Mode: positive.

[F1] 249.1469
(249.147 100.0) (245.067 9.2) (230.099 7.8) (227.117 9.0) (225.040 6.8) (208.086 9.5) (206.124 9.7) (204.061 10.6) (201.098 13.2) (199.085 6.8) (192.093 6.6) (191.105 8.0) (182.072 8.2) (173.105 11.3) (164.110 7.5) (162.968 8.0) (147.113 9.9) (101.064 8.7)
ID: Best ion formula, uncertain: C15H21O3+. Another ion of the same compound would help confirm this. Retention 3.5 min.

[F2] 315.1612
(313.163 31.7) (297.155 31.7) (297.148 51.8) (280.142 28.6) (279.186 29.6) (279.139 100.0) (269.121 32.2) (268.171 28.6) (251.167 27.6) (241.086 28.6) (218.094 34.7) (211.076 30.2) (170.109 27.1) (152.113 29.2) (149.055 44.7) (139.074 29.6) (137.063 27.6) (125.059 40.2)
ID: Best ion formula, uncertain: C19H23O4+. Retention 3.5 min.

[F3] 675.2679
(672.230 32.0) (617.395 23.4) (611.731 23.0) (576.178 22.7) (543.715 24.1) (393.164 22.7) [C13H29O13+] (370.129 21.3) (351.217 43.7) [C20H31O5+] (349.154 25.8) (313.091 75.6) [C14H17O8+] (309.102 24.1) (301.104 26.1) (298.134 24.1) (181.048 65.6) [C9H9O4+] (151.040 100.0) [C8H7O3+] (137.057 30.9) (97.029 21.0) [C5H5O2+] (81.035 21.3) [C5H5O+]
ID: Best ion formula, uncertain: C34H43O14+. Retention 3.6 min.
Candidates for C34H42O14 [M+H]+, with the chance of each: 0.20 COc1cc(CC(CO)C(CO)Cc2ccc(OC3OC(COC(=O)c4ccc(O)c(OC)c4)C(O)C(O)C3O)c(OC)c2)ccc1O; 0.80 not listed

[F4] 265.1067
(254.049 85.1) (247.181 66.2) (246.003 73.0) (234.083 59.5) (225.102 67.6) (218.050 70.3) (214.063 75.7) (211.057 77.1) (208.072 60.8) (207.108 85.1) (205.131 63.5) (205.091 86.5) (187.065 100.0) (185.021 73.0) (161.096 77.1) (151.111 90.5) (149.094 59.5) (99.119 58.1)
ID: Best ion formula, uncertain: C14H17O5+. This scan alone may not settle the call. Much of the strong signal is not assigned to this ion. Retention 3.6 min.

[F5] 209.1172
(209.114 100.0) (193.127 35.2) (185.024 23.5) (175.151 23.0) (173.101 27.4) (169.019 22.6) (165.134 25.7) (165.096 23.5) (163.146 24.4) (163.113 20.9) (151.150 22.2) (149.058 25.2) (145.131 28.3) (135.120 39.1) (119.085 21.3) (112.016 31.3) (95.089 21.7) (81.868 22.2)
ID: Best ion formula, uncertain: C12H17O3+. Much of the strong signal is not assigned to this ion. Retention 3.6 min.

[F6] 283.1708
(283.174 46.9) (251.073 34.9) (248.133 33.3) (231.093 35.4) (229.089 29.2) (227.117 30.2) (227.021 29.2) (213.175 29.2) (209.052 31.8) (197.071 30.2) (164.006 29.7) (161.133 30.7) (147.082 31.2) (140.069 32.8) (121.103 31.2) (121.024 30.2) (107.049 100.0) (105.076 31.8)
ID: Best ion formula, uncertain: C19H23O2+. This scan alone may not settle the call. Much of the strong signal is not assigned to this ion. Retention 3.7 min.

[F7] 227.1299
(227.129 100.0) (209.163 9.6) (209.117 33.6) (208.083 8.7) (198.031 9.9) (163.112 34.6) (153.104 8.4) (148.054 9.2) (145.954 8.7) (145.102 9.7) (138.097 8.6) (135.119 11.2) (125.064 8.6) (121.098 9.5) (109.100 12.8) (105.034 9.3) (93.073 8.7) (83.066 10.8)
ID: Best ion formula, uncertain: C12H19O4+. Retention 3.8 min.

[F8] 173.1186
(173.120 9.9) (156.108 9.2) (155.106 100.0) [C9H15O2+] (154.009 8.1) (150.014 21.9) (147.024 8.8) (137.096 6.7) [C9H13O+] (132.000 8.1) (120.088 6.6) (119.087 10.3) (117.018 7.0) (113.061 7.5) [C6H9O2+] (110.109 7.1) (109.103 6.4) [C8H13+] (107.046 6.3) (97.063 8.6) (95.084 20.7) [C7H11+] (91.053 7.8) [C7H7+]
ID: Ion C9H17O3+, likely [M+H]+ of C9H16O3; structure open. Retention 3.8 min.
Candidates for C9H16O3 [M+H]+, with the chance of each: 0.19 4-oxononanoic acid, CCCCCC(=O)CCC(=O)O; 0.06 6-(2-hydroxybutyl)oxan-2-one, CCC(O)CC1CCCC(=O)O1; 0.75 not listed

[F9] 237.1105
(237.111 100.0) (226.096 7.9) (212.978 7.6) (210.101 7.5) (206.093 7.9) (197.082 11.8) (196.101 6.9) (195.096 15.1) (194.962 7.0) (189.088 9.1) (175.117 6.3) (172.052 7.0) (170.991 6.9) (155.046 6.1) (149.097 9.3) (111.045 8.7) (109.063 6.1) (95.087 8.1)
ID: Best ion formula, uncertain: C11H18NaO4+. Another ion of the same compound would help confirm this. Retention 3.9 min.

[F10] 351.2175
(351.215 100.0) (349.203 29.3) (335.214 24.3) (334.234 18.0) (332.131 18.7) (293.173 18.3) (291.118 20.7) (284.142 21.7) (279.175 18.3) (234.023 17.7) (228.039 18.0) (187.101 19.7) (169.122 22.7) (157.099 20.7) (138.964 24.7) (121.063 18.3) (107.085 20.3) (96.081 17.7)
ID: Best ion formula, uncertain: C20H31O5+. Retention 3.9 min.

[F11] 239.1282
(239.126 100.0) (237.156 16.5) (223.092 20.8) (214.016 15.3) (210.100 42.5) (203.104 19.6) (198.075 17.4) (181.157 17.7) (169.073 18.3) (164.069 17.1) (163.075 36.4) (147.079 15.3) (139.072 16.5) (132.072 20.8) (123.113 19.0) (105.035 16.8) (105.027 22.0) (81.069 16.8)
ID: Best ion formula, uncertain: C13H19O4+. This scan alone may not settle the call. Much of the strong signal is not assigned to this ion. Retention 4.0 min.

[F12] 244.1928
(244.195 13.4) (241.096 11.6) (227.186 22.9) (226.181 100.0) [C13H24NO2+] (215.103 12.5) (208.172 24.6) (198.188 13.9) (180.175 12.5) [C12H22N+] (171.098 9.5) (149.053 12.5) (143.106 14.8) [C8H15O2+] (135.125 9.2) (128.107 10.5) [C7H14NO+] (115.110 10.5) [C7H15O+] (114.087 9.5) (100.076 11.1) [C5H10NO+] (97.016 9.0) (95.087 9.5) [C7H11+]
ID: Ion C13H26NO3+, likely [M+H]+ of C13H25NO3; structure open. Retention 4.1 min.
Candidates for C13H25NO3 [M+H]+, with the chance of each: 0.41 N-Undecanoylglycine, CCCCCCCCCCC(=O)NCC(=O)O; 0.59 not listed

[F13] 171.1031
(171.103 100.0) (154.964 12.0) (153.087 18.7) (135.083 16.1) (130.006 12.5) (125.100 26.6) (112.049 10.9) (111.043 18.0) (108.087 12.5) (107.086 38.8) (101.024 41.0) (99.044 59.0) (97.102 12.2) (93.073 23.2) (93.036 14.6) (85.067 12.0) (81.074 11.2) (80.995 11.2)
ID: Best ion formula, uncertain: C9H15O3+. Retention 4.2 min.

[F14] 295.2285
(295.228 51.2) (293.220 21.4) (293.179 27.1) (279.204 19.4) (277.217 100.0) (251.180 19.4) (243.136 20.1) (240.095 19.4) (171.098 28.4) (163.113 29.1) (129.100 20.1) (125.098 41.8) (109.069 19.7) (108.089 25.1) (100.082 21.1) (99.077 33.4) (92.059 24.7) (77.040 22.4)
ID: Best ion formula, uncertain: C18H31O3+. Much of the strong signal is not assigned to this ion. Retention 4.2 min.

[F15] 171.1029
(171.104 100.0) (168.068 35.4) (153.096 21.2) (148.980 11.3) (135.087 25.5) (125.099 17.0) (115.046 15.1) (107.082 26.0) (101.023 49.0) [C4H5O3+] (99.045 77.8) [C5H7O2+] (93.071 17.9) [C7H9+] (85.064 23.1) [C5H9O+]
ID: Best ion formula, uncertain: C9H15O3+. Retention 4.2 min.
Candidates for C9H14O3 [M+H]+, with the chance of each: 0.08 5-methyl-3-(2-oxobutyl)-dihydrofuran-2-one, CCC(=O)CC1CC(C)OC1=O; 0.03 nonane-2,5,8-trione, CC(=O)CCC(=O)CCC(C)=O; 0.89 not listed

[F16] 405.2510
(403.207 3.4) (388.242 25.7) (387.238 100.0) [C20H35O7+] (370.228 9.0) (369.229 20.2) [C20H33O6+] (293.209 3.4) (246.140 4.6) (245.139 24.8) [C12H21O5+] (228.131 3.6) (227.130 9.5) [C12H19O4+] (217.144 21.4) [C11H21O4+] (200.129 3.9) (189.112 7.6) [C9H17O4+] (171.103 10.2) [C9H15O3+] (155.110 3.5) (153.092 5.2) [C9H13O2+] (135.084 4.7) (125.096 13.0) [C8H13O+]
ID: Best ion formula, uncertain: C20H37O8+. Retention 4.2 min.

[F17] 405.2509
(388.244 31.5) (387.239 100.0) [C20H35O7+] (369.230 17.0) [C20H33O6+] (313.196 9.0) (294.219 9.3) (293.211 6.7) [C18H29O3+] (245.140 43.0) [C12H21O5+] (235.171 6.3) (228.128 8.3) (227.129 15.8) [C12H19O4+] (218.153 8.6) (217.144 35.2) [C11H21O4+] (189.112 10.9) [C9H17O4+] (172.110 9.7) (171.101 13.9) [C9H15O3+] (153.090 11.6) [C9H13O2+] (125.096 18.4) [C8H13O+] (97.102 16.0) [C7H13+]
ID: Best ion formula, uncertain: C20H37O8+. Retention 4.2 min.

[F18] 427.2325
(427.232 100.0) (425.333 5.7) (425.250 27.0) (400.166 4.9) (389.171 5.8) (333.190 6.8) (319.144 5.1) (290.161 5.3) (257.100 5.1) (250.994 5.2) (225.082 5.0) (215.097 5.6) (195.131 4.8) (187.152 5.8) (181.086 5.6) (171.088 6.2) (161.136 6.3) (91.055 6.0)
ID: Best ion formula, uncertain: C20H36NaO8+. Another ion of the same compound would help confirm this. Retention 4.2 min.

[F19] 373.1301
(373.131 100.0) [C20H21O7+ (precursor)] (358.110 18.6) (354.267 6.2) (344.084 22.4) (343.082 67.2) [C18H15O7+] (329.100 8.8) [C18H17O6+] (317.217 6.0) (315.087 6.9) [C17H15O6+] (295.125 6.3) (287.086 9.3) (283.069 6.1) (272.071 5.9) (193.082 6.1) (181.006 8.8) (163.075 6.8) [C10H11O2+] (137.062 5.9) (136.052 6.0) (103.050 6.2)
ID: Best ion formula, uncertain: C20H21O7+. Retention 4.3 min.

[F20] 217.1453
(217.144 100.0) [C11H21O4+ (precursor)] (201.084 6.1) (200.135 8.0) (199.133 50.1) [C11H19O3+] (189.114 14.3) [C9H17O4+] (171.139 10.1) [C10H19O2+] (171.100 9.8) [C9H15O3+] (153.091 45.4) [C9H13O2+] (149.868 6.7) (136.086 9.4) (135.079 13.0) [C9H11O+] (126.100 8.3) (125.097 44.0) [C8H13O+] (111.086 6.0) (110.103 7.1) (107.085 6.3) [C8H11+] (98.105 5.9) (97.102 12.6) [C7H13+]
ID: [M+H]+ of C11H20O4; best candidate, uncertain: azelaic acid monoethyl ester, CCOC(=O)CCCCCCCC(=O)O. Retention 4.4 min.
Candidates for C11H20O4 [M+H]+, with the chance of each: 0.52 azelaic acid monoethyl ester, CCOC(=O)CCCCCCCC(=O)O; 0.03 Undecanedioic acid, O=C(O)CCCCCCCCCC(=O)O; 0.45 not listed

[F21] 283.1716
(283.169 97.7) [C19H23O2+ (precursor)] (281.210 7.6) (265.097 9.1) (249.194 8.1) (221.188 7.3) (220.138 12.7) (213.207 7.2) (189.161 7.5) (189.126 31.9) [C13H17O+] (185.094 7.8) [C13H13O+] (181.052 7.1) (157.079 8.1) (155.105 8.3) [C9H15O2+] (133.064 8.6) [C9H9O+] (125.093 13.4) (108.055 13.3) (107.088 7.8) (107.050 100.0) [C7H7O+]
ID: Best ion formula, uncertain: C19H23O2+. Retention 4.5 min.

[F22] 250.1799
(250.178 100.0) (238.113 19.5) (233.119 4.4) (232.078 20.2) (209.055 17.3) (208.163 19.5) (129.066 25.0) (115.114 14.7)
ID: Best ion formula, uncertain: C15H24NO2+. This scan alone may not settle the call. Retention 4.5 min.

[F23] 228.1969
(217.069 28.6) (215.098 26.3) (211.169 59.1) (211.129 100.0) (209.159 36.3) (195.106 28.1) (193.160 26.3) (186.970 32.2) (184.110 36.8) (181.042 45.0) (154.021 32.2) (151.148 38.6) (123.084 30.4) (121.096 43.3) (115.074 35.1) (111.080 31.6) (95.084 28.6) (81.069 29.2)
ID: Best ion formula, uncertain: C13H26NO2+. Much of the strong signal is not assigned to this ion. Retention 4.5 min.

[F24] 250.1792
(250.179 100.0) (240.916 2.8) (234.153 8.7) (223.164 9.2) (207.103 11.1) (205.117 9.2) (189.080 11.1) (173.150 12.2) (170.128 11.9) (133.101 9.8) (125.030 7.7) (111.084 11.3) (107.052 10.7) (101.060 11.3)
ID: Best ion formula, uncertain: C15H24NO2+. This scan alone may not settle the call. Retention 4.5 min.

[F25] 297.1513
(277.223 9.9) (277.134 6.0) (241.142 5.9) (210.095 7.1) (197.082 5.9) (184.053 6.5) (183.120 6.0) (175.146 6.6) (165.065 6.2) (157.064 7.1) [C11H9O+] (149.099 6.5) (139.145 8.3) (137.131 5.9) (133.065 12.0) [C9H9O+] (129.063 6.1) (119.085 7.5) [C9H11+] (111.042 7.0) [C6H7O2+] (107.049 100.0) [C7H7O+]
ID: Ion C19H21O3+, likely [M+H]+ of C19H20O3; structure open. Retention 4.5 min.
Candidates for C19H20O3 [M+H]+, with the chance of each: 0.25 Platyphyllenone, O=C(C=CCCc1ccc(O)cc1)CCc1ccc(O)cc1; 0.75 not listed

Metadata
Organism: Homo sapiens
MS platform: maXis
Sample metadata: method: maXis Impact, ESI positive; time: 4 months after first collection (Time2); material: phone surface swab; extract: ethanol-water (1:1)
Data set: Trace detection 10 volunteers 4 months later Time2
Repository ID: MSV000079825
